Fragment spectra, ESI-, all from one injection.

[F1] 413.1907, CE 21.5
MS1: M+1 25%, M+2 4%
strong (>30%): 194.0148 [C8H6N2O2S-•]
medium (5-30%): 163.0326 [C8H7N2S-] 130.0523 146.0473 413.1901 [C23H29N2O3S- precursor]
weak (<5%): 69.9255 311.1216
Annotation: Ion C23H29N2O3S-, likely [M-H]- of C23H30N2O3S; structure open. Estimated probability 0.72. RT 2.3 min.
Candidates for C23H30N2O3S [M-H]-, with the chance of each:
  Cc1ccc2nc(S(=O)(=O)Cc3cc(C(C)(C)C)c(O)c(C(C)(C)C)c3)[nH]c2c1 (in silico) 15%
  not listed 85%

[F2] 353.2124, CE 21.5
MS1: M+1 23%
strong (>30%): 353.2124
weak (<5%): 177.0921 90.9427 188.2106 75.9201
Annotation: Ion formula probably C23H29O3-. RT 2.3 min.

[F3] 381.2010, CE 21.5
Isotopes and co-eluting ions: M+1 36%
strong (>30%): 162.0248 [C8H6N2S-•]
medium (5-30%): 163.0328 [C8H7N2S-]
weak (<5%): 339.0755 381.2028 [C23H29N2OS- precursor] 301.8505 278.2857 80.0523
Annotation: Ion formula probably C23H29N2OS-. Estimated probability 0.65. RT 2.3 min.
Candidates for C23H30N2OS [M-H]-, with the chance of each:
  Cc1ccc2nc(SCc3cc(C(C)(C)C)c(O)c(C(C)(C)C)c3)[nH]c2c1 (in silico) 15%
  not listed 85%

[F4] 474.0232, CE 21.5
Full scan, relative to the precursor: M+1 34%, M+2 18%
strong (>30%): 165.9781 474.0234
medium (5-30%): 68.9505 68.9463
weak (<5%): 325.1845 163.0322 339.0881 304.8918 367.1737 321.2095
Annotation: Reads as inorganic or metal-containing ion. Estimated probability 0.80. RT 2.3 min.

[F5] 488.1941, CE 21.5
strong (>30%): 165.9781 [C7H4NS2-]
medium (5-30%): 454.2056 [C26H32NO4S-] 150.0008 253.1444 [C14H21O4-] 339.2000 488.1909 [C26H34NO4S2- precursor]
weak (<5%): 386.1428 [C21H24NO4S-] 130.8894 80.0836 182.0155
Annotation: Ion C26H34NO4S2-, likely [M-H]- of C26H35NO4S2; structure open. Estimated probability 0.72. RT 2.3 min.

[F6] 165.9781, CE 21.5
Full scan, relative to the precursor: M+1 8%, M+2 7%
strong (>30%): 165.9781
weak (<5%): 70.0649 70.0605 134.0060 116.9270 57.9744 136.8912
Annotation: Reads as inorganic or metal-containing ion. This scan alone may not settle the call. Estimated probability 0.78. RT 2.3 min.

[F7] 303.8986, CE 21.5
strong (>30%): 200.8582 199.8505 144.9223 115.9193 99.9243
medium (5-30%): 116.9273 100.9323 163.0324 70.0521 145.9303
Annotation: Reads as inorganic or metal-containing ion. Estimated probability 0.80. RT 2.3 min.

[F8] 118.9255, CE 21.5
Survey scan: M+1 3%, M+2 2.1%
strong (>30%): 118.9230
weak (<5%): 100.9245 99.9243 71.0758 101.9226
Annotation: Reads as inorganic or metal-containing ion. Estimated probability 0.80. RT 2.3 min.

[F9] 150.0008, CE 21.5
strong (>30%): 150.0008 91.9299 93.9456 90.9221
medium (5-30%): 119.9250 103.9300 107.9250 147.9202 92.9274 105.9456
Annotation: Reads as inorganic or metal-containing ion. Estimated probability 0.80. The spectrum may be mixed. RT 2.3 min.

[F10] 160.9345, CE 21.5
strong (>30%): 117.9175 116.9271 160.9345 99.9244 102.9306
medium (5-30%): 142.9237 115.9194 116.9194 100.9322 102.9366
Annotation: Reads as inorganic or metal-containing ion. Estimated probability 0.80. The spectrum may be mixed. RT 2.3 min.

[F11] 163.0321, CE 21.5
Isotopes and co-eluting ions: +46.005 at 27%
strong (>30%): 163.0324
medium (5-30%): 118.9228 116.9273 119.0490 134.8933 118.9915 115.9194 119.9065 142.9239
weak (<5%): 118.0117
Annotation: Reads as inorganic or metal-containing ion. Estimated probability 0.80. RT 2.3 min.

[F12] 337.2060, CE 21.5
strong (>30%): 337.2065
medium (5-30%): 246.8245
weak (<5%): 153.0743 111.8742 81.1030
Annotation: Ion formula probably C16H33O5S-. This ion alone may not settle the call. RT 2.3 min.

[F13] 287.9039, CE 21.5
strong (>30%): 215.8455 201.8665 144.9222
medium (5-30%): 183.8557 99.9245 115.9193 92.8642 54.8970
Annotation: Reads as inorganic or metal-containing ion. Estimated probability 0.80. RT 2.3 min.

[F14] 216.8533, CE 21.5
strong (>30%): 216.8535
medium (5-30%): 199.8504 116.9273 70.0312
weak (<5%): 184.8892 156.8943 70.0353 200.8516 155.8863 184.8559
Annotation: Reads as inorganic or metal-containing ion. Estimated probability 0.80. RT 2.3 min.

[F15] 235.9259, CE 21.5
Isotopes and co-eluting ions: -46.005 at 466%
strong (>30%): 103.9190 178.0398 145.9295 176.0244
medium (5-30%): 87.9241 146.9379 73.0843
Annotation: Reads as inorganic or metal-containing ion. Estimated probability 0.80. RT 2.3 min.

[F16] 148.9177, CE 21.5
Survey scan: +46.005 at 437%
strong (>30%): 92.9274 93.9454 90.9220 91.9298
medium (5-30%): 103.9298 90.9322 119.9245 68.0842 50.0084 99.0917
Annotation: Reads as inorganic or metal-containing ion. Estimated probability 0.80. RT 2.3 min.

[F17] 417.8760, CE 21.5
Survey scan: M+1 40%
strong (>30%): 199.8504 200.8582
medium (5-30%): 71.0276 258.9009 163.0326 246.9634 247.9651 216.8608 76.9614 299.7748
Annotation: Reads as inorganic or metal-containing ion. Estimated probability 0.80. RT 2.3 min.

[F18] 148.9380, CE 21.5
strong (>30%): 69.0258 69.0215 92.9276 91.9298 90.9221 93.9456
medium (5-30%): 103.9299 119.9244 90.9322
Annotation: Reads as inorganic or metal-containing ion. Estimated probability 0.80. The spectrum may be mixed. RT 2.3 min.

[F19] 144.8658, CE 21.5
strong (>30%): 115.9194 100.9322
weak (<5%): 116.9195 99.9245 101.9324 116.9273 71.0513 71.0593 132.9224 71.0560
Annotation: Reads as inorganic or metal-containing ion. Estimated probability 0.80. The spectrum may be mixed. RT 2.3 min.

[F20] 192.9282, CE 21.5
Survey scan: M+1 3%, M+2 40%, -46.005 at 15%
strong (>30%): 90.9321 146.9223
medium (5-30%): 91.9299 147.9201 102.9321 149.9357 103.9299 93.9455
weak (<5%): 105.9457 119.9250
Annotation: Reads as inorganic or metal-containing ion. Estimated probability 0.80. RT 2.3 min.

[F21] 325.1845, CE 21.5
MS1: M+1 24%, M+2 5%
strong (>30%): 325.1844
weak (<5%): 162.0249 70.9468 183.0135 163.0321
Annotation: Ion formula C18H29O3S-; adduct and structure open. This scan alone may not settle the call. RT 2.4 min.

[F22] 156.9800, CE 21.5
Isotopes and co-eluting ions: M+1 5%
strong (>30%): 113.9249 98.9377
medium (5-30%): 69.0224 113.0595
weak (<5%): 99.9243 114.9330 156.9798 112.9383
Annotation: Reads as inorganic or metal-containing ion. Estimated probability 0.80. RT 2.4 min.

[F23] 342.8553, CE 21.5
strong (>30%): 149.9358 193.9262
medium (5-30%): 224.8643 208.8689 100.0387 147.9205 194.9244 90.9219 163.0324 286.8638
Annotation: Reads as inorganic or metal-containing ion. Estimated probability 0.80. RT 2.4 min.

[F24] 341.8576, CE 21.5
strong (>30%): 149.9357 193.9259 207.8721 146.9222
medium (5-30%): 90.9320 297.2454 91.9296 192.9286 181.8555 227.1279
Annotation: Reads as inorganic or metal-containing ion. Estimated probability 0.80. RT 2.4 min.

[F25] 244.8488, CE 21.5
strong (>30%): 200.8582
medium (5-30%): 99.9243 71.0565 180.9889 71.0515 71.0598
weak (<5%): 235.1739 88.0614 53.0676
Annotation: Reads as inorganic or metal-containing ion. This scan alone may not settle the call. Estimated probability 0.78. RT 2.4 min.

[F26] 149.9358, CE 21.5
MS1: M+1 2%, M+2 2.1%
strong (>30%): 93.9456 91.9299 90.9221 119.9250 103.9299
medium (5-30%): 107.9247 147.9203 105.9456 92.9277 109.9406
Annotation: Reads as inorganic or metal-containing ion. Estimated probability 0.80. RT 2.4 min.

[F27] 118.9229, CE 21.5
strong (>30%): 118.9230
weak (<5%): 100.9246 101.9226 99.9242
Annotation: Reads as inorganic or metal-containing ion. Estimated probability 0.80. RT 2.4 min.

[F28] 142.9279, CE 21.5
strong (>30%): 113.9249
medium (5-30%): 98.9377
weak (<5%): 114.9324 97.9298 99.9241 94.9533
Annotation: Reads as inorganic or metal-containing ion. Estimated probability 0.80. RT 2.4 min.

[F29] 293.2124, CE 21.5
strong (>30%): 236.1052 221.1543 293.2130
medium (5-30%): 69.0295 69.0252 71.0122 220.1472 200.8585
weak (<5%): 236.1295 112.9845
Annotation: Ion formula C18H29O3-; adduct and structure open. This ion alone may not settle the call. The spectrum may be mixed. RT 2.4 min.

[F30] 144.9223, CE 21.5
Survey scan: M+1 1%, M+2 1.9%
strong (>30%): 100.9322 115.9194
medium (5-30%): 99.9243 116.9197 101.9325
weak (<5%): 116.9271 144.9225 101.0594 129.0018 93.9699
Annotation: Reads as inorganic or metal-containing ion. Estimated probability 0.80. RT 2.4 min.

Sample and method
Source: Solanum lycopersicum
Instrument: Thermo Q Exactive Plus Orbitrap
Run details: treatment: control (no waterlogging); method: C30 reversed phase, negative mode; strain: Moneymaker; material: roots; extract: isopropanol/chloroform/methanol lipid extraction; chromatography: Reversed phase; Thermo Accucore C30 (150 x 2.1mm,2.6um)
Data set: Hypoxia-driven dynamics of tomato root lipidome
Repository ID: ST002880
